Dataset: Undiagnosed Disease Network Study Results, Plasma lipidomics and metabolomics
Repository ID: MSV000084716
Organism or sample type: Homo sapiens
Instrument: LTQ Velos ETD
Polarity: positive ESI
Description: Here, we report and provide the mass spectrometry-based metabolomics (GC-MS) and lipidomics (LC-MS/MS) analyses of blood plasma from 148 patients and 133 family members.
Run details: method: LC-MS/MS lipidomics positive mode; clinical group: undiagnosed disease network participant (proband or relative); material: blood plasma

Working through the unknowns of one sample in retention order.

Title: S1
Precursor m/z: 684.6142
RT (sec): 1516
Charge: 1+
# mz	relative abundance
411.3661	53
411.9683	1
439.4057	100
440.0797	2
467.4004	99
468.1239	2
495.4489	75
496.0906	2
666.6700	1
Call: Composition C41H82NO6+; not identified further. A better scan would help confirm this.

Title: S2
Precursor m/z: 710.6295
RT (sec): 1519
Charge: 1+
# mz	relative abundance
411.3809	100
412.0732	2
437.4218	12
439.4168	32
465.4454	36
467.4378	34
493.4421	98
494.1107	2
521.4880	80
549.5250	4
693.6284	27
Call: Composition C43H84NO6+; not identified further. A better scan would help confirm this.

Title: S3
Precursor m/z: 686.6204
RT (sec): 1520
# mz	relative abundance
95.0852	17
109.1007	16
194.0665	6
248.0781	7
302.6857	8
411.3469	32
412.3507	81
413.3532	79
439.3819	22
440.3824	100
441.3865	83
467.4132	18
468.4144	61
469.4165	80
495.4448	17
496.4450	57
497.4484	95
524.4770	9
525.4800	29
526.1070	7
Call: Ion formula probably C41H82NO6+. The selected precursor is its M+2 isotope peak.
